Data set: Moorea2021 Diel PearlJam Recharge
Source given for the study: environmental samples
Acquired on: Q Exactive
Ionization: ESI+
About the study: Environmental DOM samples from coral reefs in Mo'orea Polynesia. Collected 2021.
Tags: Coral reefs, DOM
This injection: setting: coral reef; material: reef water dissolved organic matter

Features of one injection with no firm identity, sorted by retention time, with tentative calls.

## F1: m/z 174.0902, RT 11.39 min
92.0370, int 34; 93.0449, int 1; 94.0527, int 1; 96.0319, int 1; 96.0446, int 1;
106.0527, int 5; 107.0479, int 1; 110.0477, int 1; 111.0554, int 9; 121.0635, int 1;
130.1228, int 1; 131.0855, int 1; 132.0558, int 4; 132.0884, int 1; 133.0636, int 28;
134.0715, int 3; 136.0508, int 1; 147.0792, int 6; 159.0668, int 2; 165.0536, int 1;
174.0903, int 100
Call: Losses from the precursor: HCN to 147.0792. Low-mass fragments fit 134.0715 C7H8N3+, 132.0558 C7H6N3+. No confident formula. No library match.

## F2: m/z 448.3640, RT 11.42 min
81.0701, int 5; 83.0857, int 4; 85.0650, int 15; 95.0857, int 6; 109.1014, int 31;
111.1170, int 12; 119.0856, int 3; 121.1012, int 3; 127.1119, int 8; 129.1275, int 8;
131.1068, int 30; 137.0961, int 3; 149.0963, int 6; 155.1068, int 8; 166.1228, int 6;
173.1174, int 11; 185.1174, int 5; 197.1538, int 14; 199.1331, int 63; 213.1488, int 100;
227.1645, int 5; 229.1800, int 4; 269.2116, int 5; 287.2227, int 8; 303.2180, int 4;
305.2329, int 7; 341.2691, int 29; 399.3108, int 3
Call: Ion C24H50NO6+, likely [M+NH4]+ of C24H46O6; structure open. (p = 0.80).
Assigned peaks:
- 305.2329 C16H33O5+
- 287.2227 C16H31O4+
- 227.1645 C13H23O3+
- 213.1488 C12H21O3+
- 199.1331 C11H19O3+
- 197.1538 C12H21O2+
- 185.1174 C10H17O3+
- 173.1174 C9H17O3+
- 166.1228 C10H16NO+
- 155.1068 C9H15O2+
- 149.0963 C10H13O+
- 131.1068 C7H15O2+
- 129.1275 C8H17O+
- 127.1119 C8H15O+
- 111.1170 C8H15+
- 109.1014 C8H13+
- 95.0857 C7H11+
- 85.0650 C5H9O+
- 83.0857 C6H11+
- 81.0701 C6H9+

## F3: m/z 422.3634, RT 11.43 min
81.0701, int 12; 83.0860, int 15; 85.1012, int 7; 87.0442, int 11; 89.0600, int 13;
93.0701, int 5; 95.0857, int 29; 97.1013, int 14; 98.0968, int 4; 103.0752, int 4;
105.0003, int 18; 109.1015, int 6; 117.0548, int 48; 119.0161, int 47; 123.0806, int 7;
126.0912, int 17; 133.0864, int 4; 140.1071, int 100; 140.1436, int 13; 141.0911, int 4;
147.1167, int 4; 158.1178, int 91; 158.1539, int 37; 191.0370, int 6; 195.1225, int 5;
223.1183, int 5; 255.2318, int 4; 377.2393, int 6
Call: Ion C26H48NO3+, likely [M+H]+ of C26H47NO3; structure open. (p = 0.73).
Assigned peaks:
- 255.2318 C16H31O2+
- 158.1539 C9H20NO+
- 158.1178 C8H16NO2+
- 140.1436 C9H18N+
- 140.1071 C8H14NO+
- 126.0912 C7H12NO+
- 123.0806 C8H11O+
- 117.0548 C5H9O3+
- 109.1015 C8H13+
- 98.0968 C6H12N+
- 97.1013 C7H13+
- 95.0857 C7H11+
- 93.0701 C7H9+
- 87.0442 C4H7O2+
- 85.1012 C6H13+
- 83.0860 C6H11+
- 81.0701 C6H9+

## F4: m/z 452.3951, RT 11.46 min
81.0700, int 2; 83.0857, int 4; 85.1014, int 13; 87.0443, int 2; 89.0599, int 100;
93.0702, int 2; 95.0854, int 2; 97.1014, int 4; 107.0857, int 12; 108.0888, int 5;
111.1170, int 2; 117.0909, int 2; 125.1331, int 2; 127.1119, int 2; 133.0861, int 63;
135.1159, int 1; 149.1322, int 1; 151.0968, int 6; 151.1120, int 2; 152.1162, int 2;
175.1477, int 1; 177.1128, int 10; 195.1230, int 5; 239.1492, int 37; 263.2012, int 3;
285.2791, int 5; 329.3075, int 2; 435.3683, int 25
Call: [M+NH4]+ of C24H50O6; a weak lead is CCCCCCCCCCCCCCOCCOCCOCCOCCOCCO or something close to it. (p = 0.52).
Structure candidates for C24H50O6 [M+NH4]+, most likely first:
- CCCCCCCCCCCCCCOCCOCCOCCOCCOCCO, p=0.22
- none of these, p=0.78
Assigned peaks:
- 435.3683 C24H51O6+ (NH3 lost)
- 239.1492 C10H23O6+
- 195.1230 C8H19O5+
- 151.0968 C6H15O4+
- 107.0857 C8H11+
- 97.1014 C7H13+
- 85.1014 C6H13+
- 83.0857 C6H11+

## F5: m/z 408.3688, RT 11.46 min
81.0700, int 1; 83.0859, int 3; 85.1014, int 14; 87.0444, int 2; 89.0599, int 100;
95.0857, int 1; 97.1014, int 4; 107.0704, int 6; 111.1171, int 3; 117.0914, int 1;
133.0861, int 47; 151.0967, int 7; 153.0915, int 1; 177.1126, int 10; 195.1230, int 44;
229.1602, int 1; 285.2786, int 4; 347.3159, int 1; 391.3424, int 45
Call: [M+NH4]+ of C22H46O5; a weak lead is 2-[2-[2-(2-tetradecoxyethoxy)ethoxy]ethoxy]ethanol, CCCCCCCCCCCCCCOCCOCCOCCOCCO or something close to it. (p = 0.69).
Structure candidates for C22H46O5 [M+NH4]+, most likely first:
- 2-[2-[2-(2-tetradecoxyethoxy)ethoxy]ethoxy]ethanol, CCCCCCCCCCCCCCOCCOCCOCCOCCO, p=0.69
- none of these, p=0.31
Assigned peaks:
- 391.3424 C22H47O5+ (NH3 lost)
- 195.1230 C8H19O5+
- 151.0967 C6H15O4+
- 107.0704 C4H11O3+
- 85.1014 C6H13+

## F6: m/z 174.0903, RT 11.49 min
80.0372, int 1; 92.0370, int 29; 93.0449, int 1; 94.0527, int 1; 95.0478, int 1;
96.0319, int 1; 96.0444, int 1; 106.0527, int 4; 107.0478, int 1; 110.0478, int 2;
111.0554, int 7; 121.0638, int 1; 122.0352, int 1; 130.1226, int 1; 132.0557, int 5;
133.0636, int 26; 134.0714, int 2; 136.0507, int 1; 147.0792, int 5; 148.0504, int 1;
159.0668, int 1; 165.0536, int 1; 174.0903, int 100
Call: Losses from the precursor: HCN to 147.0792. Low-mass fragments fit 134.0714 C7H8N3+, 132.0557 C7H6N3+. No confident formula. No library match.

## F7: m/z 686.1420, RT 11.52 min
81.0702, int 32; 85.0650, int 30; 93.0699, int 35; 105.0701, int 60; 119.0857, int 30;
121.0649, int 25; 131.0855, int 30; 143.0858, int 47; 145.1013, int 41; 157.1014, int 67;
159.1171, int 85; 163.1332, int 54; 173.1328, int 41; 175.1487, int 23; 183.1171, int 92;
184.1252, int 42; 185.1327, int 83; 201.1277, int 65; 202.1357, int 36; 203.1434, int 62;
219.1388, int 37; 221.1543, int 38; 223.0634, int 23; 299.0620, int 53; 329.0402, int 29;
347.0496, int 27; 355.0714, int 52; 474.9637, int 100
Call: Low-mass fragments fit 173.1328 C13H17+, 163.1332 C8H19O3+, 159.1171 C12H15+, 157.1014 C12H13+, 145.1013 C11H13+, 143.0858 C11H11+, 131.0855 C10H11+, 121.0649 C8H9O+, 119.0857 C9H11+, 105.0701 C8H9+, 93.0699 C7H9+, 85.0650 C5H9O+, 81.0702 C6H9+. No confident formula. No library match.

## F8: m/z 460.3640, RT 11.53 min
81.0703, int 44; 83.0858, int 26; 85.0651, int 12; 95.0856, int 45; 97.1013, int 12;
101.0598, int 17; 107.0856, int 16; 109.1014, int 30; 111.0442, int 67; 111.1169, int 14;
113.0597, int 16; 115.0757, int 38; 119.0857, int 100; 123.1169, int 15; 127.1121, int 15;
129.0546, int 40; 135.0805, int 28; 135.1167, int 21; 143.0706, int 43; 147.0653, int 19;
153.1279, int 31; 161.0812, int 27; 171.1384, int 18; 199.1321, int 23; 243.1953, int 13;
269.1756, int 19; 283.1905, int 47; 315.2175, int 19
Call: Best ion formula, uncertain: C25H50NO6+. This scan alone may not settle the call. (p = 0.59).
Assigned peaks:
- 315.2175 C17H31O5+
- 243.1953 C14H27O3+
- 199.1321 C11H19O3+
- 171.1384 C10H19O2+
- 161.0812 C7H13O4+
- 153.1279 C10H17O+
- 147.0653 C6H11O4+
- 143.0706 C7H11O3+
- 135.1167 C10H15+
- 135.0805 C9H11O+
- 129.0546 C6H9O3+
- 127.1121 C8H15O+
- 123.1169 C9H15+
- 119.0857 C9H11+
- 115.0757 C6H11O2+
- 113.0597 C6H9O2+
- 111.1169 C8H15+
- 111.0442 C6H7O2+
- 109.1014 C8H13+
- 107.0856 C8H11+
- 101.0598 C5H9O2+
- 97.1013 C7H13+
- 95.0856 C7H11+
- 85.0651 C5H9O+
- 83.0858 C6H11+
- 81.0703 C6H9+
